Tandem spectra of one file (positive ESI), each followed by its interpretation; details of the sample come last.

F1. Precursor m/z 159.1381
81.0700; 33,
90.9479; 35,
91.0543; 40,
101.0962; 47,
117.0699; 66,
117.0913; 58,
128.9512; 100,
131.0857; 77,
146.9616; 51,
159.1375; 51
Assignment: Low-mass fragments fit 117.0913 C6H13O2+, 101.0962 C6H13O+. Retention time: 334 s.

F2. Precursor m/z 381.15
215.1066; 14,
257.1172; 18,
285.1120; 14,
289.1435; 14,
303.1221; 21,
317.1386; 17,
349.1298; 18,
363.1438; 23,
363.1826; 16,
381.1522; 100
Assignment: Likely calcium adduct ion: CaC14H31NO6S+. Confidence 0.60. Retention time: 351 s.

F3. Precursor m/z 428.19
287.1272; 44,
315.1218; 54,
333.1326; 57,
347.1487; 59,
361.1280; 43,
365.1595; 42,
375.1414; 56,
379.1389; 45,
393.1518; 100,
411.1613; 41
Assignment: No annotation. Retention time: 356 s.

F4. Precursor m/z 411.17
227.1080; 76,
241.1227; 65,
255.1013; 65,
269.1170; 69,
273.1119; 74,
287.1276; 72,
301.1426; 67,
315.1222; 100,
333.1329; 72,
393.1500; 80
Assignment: Likely calcium adduct ion: CaC16H34NO6Cl+. Confidence 0.68. Retention time: 353 s.

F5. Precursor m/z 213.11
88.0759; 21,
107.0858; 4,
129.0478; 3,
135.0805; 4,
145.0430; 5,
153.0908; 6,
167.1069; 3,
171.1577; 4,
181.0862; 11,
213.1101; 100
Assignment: Low-mass fragments fit 88.0759 C4H10NO+. Retention time: 333 s.

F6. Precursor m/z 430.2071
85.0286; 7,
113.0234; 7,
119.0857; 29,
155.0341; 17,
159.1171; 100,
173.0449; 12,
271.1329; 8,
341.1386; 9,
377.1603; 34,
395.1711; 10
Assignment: Low-mass fragments fit 159.1171 C12H15+, 119.0857 C9H11+, 113.0234 C5H5O3+, 85.0286 C4H5O2+. Retention time: 330 s.

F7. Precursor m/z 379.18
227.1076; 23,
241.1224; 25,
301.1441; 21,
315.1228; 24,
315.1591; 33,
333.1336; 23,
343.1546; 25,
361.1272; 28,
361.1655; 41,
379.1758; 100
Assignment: Likely calcium adduct ion: CaC16H34NO4Cl+. Confidence 0.53. Retention time: 327 s.

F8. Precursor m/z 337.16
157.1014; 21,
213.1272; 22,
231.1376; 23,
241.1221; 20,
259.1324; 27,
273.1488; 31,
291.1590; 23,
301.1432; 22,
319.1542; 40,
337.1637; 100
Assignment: Likely calcium adduct ion: CaC13H31NO4S+. Confidence 0.57. Retention time: 357 s.

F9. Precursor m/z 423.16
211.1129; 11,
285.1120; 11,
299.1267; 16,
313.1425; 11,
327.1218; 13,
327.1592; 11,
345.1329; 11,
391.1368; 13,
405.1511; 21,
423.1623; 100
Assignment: Likely calcium adduct ion: CaC16H33NO7S+. A better scan would help confirm this. Confidence 0.80. Retention time: 342 s.

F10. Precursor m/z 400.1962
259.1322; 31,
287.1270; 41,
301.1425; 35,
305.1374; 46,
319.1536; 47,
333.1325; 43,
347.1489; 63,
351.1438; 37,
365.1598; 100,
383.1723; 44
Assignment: Unassigned. Retention time: 359 s.

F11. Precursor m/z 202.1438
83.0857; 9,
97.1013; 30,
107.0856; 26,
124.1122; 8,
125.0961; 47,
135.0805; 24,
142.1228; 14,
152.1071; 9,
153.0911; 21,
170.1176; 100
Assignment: Low-mass fragments fit 170.1176 C9H16NO2+, 142.1228 C8H16NO+, 125.0961 C8H13O+, 124.1122 C8H14N+, 97.1013 C7H13+, 83.0857 C6H11+. Retention time: 339 s.

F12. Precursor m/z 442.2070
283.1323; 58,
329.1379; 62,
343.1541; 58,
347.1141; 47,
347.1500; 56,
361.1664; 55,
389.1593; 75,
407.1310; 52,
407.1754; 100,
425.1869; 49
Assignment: No annotation. Retention time: 344 s.

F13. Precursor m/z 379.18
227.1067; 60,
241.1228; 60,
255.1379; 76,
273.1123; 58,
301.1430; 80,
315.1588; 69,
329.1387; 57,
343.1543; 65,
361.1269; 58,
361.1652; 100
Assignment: Likely calcium adduct ion: CaC16H34NO4Cl+. Confidence 0.53. Retention time: 355 s.

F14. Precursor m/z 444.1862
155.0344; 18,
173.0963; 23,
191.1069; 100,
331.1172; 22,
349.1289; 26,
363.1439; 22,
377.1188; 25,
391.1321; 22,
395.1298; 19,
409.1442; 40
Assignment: Low-mass fragments fit 155.0344 C7H7O4+. Retention time: 350 s.

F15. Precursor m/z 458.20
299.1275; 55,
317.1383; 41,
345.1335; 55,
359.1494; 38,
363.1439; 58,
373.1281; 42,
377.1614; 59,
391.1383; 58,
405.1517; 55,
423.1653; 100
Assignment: Unassigned. Retention time: 344 s.

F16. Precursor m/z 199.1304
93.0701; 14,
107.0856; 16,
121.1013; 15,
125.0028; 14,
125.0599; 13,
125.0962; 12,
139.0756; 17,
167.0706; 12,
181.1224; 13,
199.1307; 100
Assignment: Low-mass fragments fit 125.0962 C8H13O+, 125.0599 C7H9O2+. Retention time: 338 s.

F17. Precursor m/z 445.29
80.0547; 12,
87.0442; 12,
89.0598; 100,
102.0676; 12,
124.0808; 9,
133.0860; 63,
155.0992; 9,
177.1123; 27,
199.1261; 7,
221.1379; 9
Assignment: Low-mass fragments fit 133.0860 C6H13O3+, 89.0598 C4H9O2+, 87.0442 C4H7O2+. Possible markers: 133.0860 (polyethylene glycol unit), 89.0598 (polyethylene glycol unit). Retention time: 320 s.

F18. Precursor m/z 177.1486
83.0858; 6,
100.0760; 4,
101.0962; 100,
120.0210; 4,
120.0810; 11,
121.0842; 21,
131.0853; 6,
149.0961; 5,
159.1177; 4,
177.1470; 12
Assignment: Low-mass fragments fit 101.0962 C6H13O+. Retention time: 335 s.

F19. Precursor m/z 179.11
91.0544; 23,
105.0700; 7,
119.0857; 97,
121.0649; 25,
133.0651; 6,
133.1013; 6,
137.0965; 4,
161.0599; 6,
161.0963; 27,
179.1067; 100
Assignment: Unassigned. Retention time: 333 s.

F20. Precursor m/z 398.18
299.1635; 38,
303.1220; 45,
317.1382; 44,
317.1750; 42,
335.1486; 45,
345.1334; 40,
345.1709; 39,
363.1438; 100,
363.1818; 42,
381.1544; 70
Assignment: Unknown. Retention time: 349 s.

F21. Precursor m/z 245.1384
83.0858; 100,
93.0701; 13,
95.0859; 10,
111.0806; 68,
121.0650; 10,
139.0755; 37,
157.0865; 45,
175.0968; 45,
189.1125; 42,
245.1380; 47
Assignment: Low-mass fragments fit 157.0865 C8H13O3+, 111.0806 C7H11O+, 95.0859 C7H11+, 93.0701 C7H9+, 83.0858 C6H11+. Retention time: 338 s.

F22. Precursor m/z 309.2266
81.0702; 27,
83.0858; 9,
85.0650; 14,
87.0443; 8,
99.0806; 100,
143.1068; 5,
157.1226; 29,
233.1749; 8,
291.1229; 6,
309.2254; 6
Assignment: Low-mass fragments fit 99.0806 C6H11O+, 87.0443 C4H7O2+, 85.0650 C5H9O+, 83.0858 C6H11+, 81.0702 C6H9+. Retention time: 343 s.

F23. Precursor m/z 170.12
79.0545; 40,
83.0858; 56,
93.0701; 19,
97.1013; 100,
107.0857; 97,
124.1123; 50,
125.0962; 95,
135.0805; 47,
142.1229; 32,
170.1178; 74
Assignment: Unassigned. Retention time: 340 s.

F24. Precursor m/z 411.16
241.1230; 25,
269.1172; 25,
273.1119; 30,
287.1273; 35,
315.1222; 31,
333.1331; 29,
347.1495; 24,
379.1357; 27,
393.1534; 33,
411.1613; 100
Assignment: Likely calcium adduct ion: CaC15H33NO7S+. Confidence 0.72. Retention time: 335 s.

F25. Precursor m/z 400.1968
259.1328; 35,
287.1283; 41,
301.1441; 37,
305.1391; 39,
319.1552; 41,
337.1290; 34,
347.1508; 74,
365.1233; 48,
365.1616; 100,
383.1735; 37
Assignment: Unassigned. Retention time: 324 s.

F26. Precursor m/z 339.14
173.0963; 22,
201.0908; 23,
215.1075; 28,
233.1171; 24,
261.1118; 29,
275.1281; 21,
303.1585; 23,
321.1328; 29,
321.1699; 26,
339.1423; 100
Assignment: Likely calcium adduct ion: CaC17H28O2Cl+. Confidence 0.53. Retention time: 348 s.

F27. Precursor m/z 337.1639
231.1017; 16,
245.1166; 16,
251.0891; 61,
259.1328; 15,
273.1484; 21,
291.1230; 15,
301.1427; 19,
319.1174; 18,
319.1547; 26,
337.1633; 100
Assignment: Unknown. Retention time: 322 s.

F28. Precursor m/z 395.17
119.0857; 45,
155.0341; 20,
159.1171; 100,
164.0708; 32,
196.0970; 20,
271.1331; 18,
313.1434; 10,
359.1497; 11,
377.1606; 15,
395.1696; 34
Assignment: Low-mass fragments fit 159.1171 C12H15+, 155.0341 C7H7O4+, 119.0857 C9H11+. Retention time: 333 s.

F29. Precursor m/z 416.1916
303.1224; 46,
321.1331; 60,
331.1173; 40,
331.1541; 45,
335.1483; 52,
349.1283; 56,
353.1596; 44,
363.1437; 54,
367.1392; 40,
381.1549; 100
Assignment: Unassigned. Retention time: 341 s.

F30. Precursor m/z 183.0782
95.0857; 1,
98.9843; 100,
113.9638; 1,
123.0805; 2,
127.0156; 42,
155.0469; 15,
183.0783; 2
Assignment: Unassigned. Retention time: 324 s.

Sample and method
Source given for the study: environmental samples
Instrument: Q Exactive
Preparation in this study: Seawater dissolved organic matter extracted by solid phase extraction on PPL cartridges; analysed by LC-MS/MS on a Q Exactive.
Run details: extract: PPL solid phase extraction; setting: coral reef; material: coral reef seawater dissolved organic matter
Title: Coral Reef DOM - HRAMP
